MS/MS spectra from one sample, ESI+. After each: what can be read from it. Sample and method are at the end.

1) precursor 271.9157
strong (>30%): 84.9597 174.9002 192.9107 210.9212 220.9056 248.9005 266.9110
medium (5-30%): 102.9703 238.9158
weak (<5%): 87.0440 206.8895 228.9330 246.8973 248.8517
Likely inorganic or metal-containing ion. Confidence 0.80. RT = 83 s

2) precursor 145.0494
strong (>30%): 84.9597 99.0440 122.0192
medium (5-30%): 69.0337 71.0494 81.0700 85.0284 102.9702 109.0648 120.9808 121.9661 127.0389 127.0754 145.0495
Tentative composition C6H9O4+. Some main peaks are unassigned, so the spectrum may be mixed. RT = 84 s

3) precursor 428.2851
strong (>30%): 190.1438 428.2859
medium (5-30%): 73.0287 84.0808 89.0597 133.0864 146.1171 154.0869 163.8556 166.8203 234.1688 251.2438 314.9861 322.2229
Formula candidates: C19H42NO9+, score 0.61. If C19H42NO9+: main product ions: 322.2229 C15H32NO6+, 234.1688 C11H24NO4+, 190.1438 C9H20NO3+, 154.0869 C8H12NO2+, 89.0597 C4H9O2+, 73.0287 C3H5O2+. RT = 84 s

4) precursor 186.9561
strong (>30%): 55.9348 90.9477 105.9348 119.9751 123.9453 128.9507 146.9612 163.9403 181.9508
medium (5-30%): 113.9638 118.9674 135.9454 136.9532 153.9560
Likely inorganic or metal-containing ion. Confidence 0.80. RT = 87 s

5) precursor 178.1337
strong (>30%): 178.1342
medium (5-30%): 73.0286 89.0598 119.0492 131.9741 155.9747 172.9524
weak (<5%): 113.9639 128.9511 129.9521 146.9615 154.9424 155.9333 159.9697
Tentative composition C10H16N3+. This spectrum alone may not be enough to confirm it. RT = 87 s

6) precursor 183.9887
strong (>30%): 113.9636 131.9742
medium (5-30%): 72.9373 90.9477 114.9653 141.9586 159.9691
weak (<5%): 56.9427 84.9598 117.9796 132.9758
Likely inorganic or metal-containing ion. Confidence 0.80. RT = 90 s

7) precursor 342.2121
strong (>30%): 87.0441 [C4H7O2+] 89.0597 [C4H9O2+] 103.0390 [C4H7O3+] 297.1536 [C12H25O8+ (C2H7N lost)]
medium (5-30%): 131.0702 [C6H11O3+] 133.0859 147.0651 [C6H11O4+] 163.0965 [C7H15O4+] 175.0965 [C8H15O4+] 177.1122 [C8H17O4+] 191.0916 251.1488 [C11H23O6+ (C3H9NO2 lost)] 269.1590 [C11H25O7+ (C3H7NO lost)] 279.1435 [C12H23O7+ (C2H9NO lost)]
Tentatively CCOC(=O)COCCOCCOCCOCCOCCO or a related isomer (C14H28O8, [M+NH4]+). Confidence 0.51. RT = 90 s.
Chance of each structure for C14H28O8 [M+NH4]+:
CCOC(=O)COCCOCCOCCOCCOCCO (42%)
other (58%)

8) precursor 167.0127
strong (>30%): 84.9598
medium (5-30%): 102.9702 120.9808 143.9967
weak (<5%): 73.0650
Likely inorganic or metal-containing ion. Confidence 0.80. RT = 91 s

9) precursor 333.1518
strong (>30%): 333.1521 [C13H26NaO8+ (precursor)]
medium (5-30%): 87.0439 [C4H7O2+] 88.0474 149.0599 [C9H9O2+]
weak (<5%): 73.0286 [C3H5O2+] 89.0599 [C4H9O2+] 212.8161 265.1518 275.1100 [C10H20NaO7+ (C3H6O lost)] 286.8820 309.0476
Ion C13H26NaO8+, likely [M+Na]+ of C13H26O8; structure open. Another ion of the same compound would help confirm this. Confidence 0.89. RT = 92 s

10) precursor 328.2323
strong (>30%): 89.0597 [C4H9O2+] 133.0859 283.1747 [C12H27O7+ (C2H7N lost)]
medium (5-30%): 73.0286 [C3H5O2+] 87.0441 [C4H7O2+] 90.0630 103.0389 [C4H7O3+] 177.1121 [C8H17O4+] 208.8831 226.8930 264.8722 282.8825
weak (<5%): 134.0894 239.1495
[M+NH4]+ of C14H30O7; best candidate, uncertain: CCOCCOCCOCCOCCOCCOCCO. Class: Organooxygen compounds. Confidence 0.59. RT = 93 s.
Chance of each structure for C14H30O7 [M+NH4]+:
CCOCCOCCOCCOCCOCCOCCO (59%)
other (41%)

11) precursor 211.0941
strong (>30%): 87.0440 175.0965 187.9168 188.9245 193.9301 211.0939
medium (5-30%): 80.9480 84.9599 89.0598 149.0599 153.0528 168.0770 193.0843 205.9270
Tentative composition C9H16NaO4+. This scan alone may not settle the call. RT = 93 s

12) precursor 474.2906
strong (>30%): 89.0596 [C4H9O2+] 474.2906 [C20H44NO11+ (precursor)]
medium (5-30%): 87.0443 [C4H7O2+] 133.0863 141.0547 [C7H9O3+] 206.1395 [C9H20NO4+] 294.1917 [C13H28NO6+] 382.2459
weak (<5%): 100.0758 160.2060 162.9642 274.2232 343.8568 434.4826
Tentative composition C20H44NO11+. This spectrum alone may not be enough to confirm it. Confidence 0.74. RT = 94 s

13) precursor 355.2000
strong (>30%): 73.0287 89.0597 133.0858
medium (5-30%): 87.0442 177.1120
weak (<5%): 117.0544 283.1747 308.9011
Low-mass fragments fit 89.0597 C4H9O2+, 87.0442 C4H7O2+, 73.0287 C3H5O2+. Possible markers: 89.0597 (polyethylene glycol unit). RT = 94 s

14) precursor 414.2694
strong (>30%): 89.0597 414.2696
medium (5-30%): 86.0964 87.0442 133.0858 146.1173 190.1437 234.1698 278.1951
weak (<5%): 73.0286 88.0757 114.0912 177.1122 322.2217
Formula candidates: C18H40NO9+, score 0.78. If C18H40NO9+: main product ions: 322.2217 C15H32NO6+, 278.1951 C13H28NO5+, 234.1698 C11H24NO4+, 190.1437 C9H20NO3+, 89.0597 C4H9O2+, 87.0442 C4H7O2+. RT = 95 s

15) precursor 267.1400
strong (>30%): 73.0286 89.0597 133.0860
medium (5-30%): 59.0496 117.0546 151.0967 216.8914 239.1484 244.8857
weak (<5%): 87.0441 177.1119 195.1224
Low-mass fragments fit 89.0597 C4H9O2+, 73.0286 C3H5O2+, 59.0496 C3H7O+. Possible markers: 89.0597 (polyethylene glycol unit). RT = 96 s

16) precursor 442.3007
strong (>30%): 248.1855 [C12H26NO4+] 442.3010 [C20H44NO9+ (precursor)]
medium (5-30%): 70.0654 [C4H8N+] 72.0810 [C4H10N+] 73.0287 [C3H5O2+] 89.0597 [C4H9O2+] 98.0964 [C6H12N+] 100.1121 [C6H14N+] 116.1070 [C6H14NO+] 160.1332 [C8H18NO2+] 204.1594 [C10H22NO3+] 292.2111 [C14H30NO5+] 336.2375 [C16H34NO6+]
weak (<5%): 133.0860
Ion C20H44NO9+, likely [M+H]+ of C20H43NO9; structure open. Class: Benzene and substituted derivatives. Confidence 0.87. RT = 96 s.
Chance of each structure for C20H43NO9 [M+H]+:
CCN(CCOCCOCCOCCO)CCOCCOCCOCCOCCO (in silico) (19%)
other (81%)

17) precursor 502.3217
strong (>30%): 502.3220 [C22H48NO11+ (precursor)]
medium (5-30%): 70.0653 [C4H8N+] 87.0440 [C4H7O2+] 89.0596 [C4H9O2+] 114.0911 [C6H12NO+] 133.0860 158.1180 [C8H16NO2+] 220.1541 [C10H22NO4+] 246.1698 [C12H24NO4+] 264.1806 [C12H26NO5+] 290.1949 308.2057 [C14H30NO6+] 352.2329 [C16H34NO7+] 440.2852 [C20H42NO9+ (C2H6O2 lost)]
Ion C22H48NO11+, likely [M+H]+ of C22H47NO11; structure open. Confidence 0.78. RT = 96 s

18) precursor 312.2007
strong (>30%): 73.0287 [C3H5O2+] 89.0597 [C4H9O2+] 117.0545 [C5H9O3+] 133.0859 267.1435 [C11H23O7+ (C2H7N lost)]
medium (5-30%): 59.0494 [C3H7O+] 84.9597 87.0441 [C4H7O2+] 101.0596 [C5H9O2+] 161.0807 [C7H13O4+] 220.9055 248.9004 266.9103 312.2004 [C13H30NO7+ (precursor)]
Ion C13H30NO7+, likely [M+NH4]+ of C13H26O7; structure open. Confidence 0.84. RT = 97 s.
Chance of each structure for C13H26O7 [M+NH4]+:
CCOCCOCCOCCOCCOCC(=O)OC (8%)
CCOC(=O)CCOCCOCCOCCOCCO (7%)
other (85%)

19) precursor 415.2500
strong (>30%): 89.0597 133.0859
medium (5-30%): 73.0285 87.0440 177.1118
Low-mass fragments fit 89.0597 C4H9O2+, 87.0440 C4H7O2+, 73.0285 C3H5O2+. Possible markers: 89.0597 (polyethylene glycol unit). Formula candidates: C25H35O5+, score 0.31; C22H39O5S+, score 0.14. RT = 98 s

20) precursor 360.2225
strong (>30%): 87.0441 [C4H7O2+]
medium (5-30%): 89.0597 [C4H9O2+] 113.0596 [C6H9O2+] 131.0703 [C6H11O3+] 175.0965 [C8H15O4+] 219.1229
weak (<5%): 73.0286 73.0651 133.0858 307.1741
Tentative composition C14H34NO9+. Confidence 0.58. RT = 99 s

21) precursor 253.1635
strong (>30%): 59.0496 [C3H7O+] 87.0441 [C4H7O2+] 89.0597 [C4H9O2+] 103.0753 [C5H11O2+ (*CCOCCOC)]
medium (5-30%): 84.9598 103.0390 [C4H7O3+] 131.0703 [C6H11O3+] 133.0859 147.1024 [C7H15O3+ (*CCOCCOCCOC)] 219.1224 [C10H19O5+ (CH6O lost)] 225.0435 229.9276 232.0489 253.1645 [C11H25O6+ (precursor)]
[M+H]+ of C11H24O6, probably 2,5,8,11,14-Pentaoxahexadecan-16-ol, COCCOCCOCCOCCOCCO. Class: Organooxygen compounds. Confidence 0.88. RT = 99 s.
Chance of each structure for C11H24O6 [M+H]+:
2,5,8,11,14-Pentaoxahexadecan-16-ol, COCCOCCOCCOCCOCCO (88%)
other (12%)

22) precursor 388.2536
strong (>30%): 89.0597 [C4H9O2+ (*CCOCCO)] 133.0858 327.2008 [C14H31O8+ (*OCCOCCOCCOCCOCCOCCOCCO)]
medium (5-30%): 87.0441 [C4H7O2+] 177.1121 [C8H17O4+ (*CCOCCOCCOCCO)]
weak (<5%): 131.0702 328.2050
[M+NH4]+ of C16H34O9, probably Octaethylene glycol, OCCOCCOCCOCCOCCOCCOCCOCCO. Class: Organooxygen compounds. Confidence 0.88. RT = 100 s.
Chance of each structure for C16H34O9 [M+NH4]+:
Octaethylene glycol, OCCOCCOCCOCCOCCOCCOCCOCCO (88%)
other (12%)

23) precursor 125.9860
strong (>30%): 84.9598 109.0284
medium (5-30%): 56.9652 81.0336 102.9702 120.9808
Likely inorganic or metal-containing ion. Confidence 0.80. RT = 101 s

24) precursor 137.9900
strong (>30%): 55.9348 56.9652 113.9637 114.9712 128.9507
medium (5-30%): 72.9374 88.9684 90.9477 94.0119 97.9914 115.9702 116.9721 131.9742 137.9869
Likely inorganic or metal-containing ion. Confidence 0.80. RT = 101 s

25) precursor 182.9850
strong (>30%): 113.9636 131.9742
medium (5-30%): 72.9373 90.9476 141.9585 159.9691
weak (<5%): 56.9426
Likely inorganic or metal-containing ion. Confidence 0.80. RT = 102 s

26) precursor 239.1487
strong (>30%): 89.0597 [C4H9O2+ (*CCOCCO)] 133.0859
medium (5-30%): 73.0287 [C3H5O2+] 195.1225 [C8H19O5+ (C2H4O lost)] 239.1487 [C10H23O6+ (precursor)]
weak (<5%): 151.0965 177.1124
[M+H]+ of C10H22O6, probably pentaethylene glycol, OCCOCCOCCOCCOCCO. Class: Organooxygen compounds. Confidence 0.88. RT = 103 s.
Chance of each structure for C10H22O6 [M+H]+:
pentaethylene glycol, OCCOCCOCCOCCOCCO (88%)
other (12%)

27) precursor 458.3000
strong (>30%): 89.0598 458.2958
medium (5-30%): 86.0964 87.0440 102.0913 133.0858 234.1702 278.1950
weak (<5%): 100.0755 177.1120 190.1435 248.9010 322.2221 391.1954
Low-mass fragments fit 89.0598 C4H9O2+, 87.0440 C4H7O2+, 86.0964 C5H12N+. Possible markers: 89.0598 (polyethylene glycol unit), 86.0964 (leucine or isoleucine immonium). RT = 103 s

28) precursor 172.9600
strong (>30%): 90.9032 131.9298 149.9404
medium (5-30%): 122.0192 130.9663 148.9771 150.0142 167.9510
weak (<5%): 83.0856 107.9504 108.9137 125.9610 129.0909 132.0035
Likely inorganic or metal-containing ion. Confidence 0.80. RT = 103 s

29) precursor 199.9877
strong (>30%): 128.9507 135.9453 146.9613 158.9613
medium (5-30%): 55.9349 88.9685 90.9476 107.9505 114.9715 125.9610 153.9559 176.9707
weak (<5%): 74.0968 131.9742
Likely inorganic or metal-containing ion. Confidence 0.80. RT = 103 s

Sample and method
Source given for the study: environmental samples
Mass spectrometer: Q Exactive
Preparation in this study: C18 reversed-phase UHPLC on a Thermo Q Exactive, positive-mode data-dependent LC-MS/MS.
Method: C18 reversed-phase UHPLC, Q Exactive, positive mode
Project: EMP 500 Metabolomics
